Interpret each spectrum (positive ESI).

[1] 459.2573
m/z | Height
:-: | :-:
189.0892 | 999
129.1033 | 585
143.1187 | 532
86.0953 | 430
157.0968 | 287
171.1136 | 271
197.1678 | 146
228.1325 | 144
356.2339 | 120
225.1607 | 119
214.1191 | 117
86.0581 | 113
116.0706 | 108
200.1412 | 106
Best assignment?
Low-mass fragments fit 116.0706 C5H10NO2+, 86.0953 C5H12N+. Elutes at 141 s.

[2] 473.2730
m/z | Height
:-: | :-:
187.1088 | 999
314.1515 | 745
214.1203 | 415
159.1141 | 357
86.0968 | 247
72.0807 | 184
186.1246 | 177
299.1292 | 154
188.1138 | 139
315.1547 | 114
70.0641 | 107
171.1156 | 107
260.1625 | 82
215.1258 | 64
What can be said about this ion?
Low-mass fragments fit 86.0968 C5H12N+, 72.0807 C4H10N+, 70.0641 C4H8N+. Elutes at 143 s.

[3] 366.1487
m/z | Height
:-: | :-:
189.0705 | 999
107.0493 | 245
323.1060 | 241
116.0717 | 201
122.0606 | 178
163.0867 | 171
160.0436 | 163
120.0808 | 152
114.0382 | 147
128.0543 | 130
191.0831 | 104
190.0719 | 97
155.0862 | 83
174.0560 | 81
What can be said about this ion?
Ranked ion formulas (unconfirmed): C17H24N3O4S+ 0.29. Low-mass fragments fit 116.0717 C5H10NO2+. Elutes at 152 s.

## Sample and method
Organism or sample type: Acinonyx jubatus
Instrument: maXis
Material: feces
Method: C18 UHPLC, maXis Q-TOF, positive mode
Treatment: beef-only diet
Extract: 50% methanol
Dataset: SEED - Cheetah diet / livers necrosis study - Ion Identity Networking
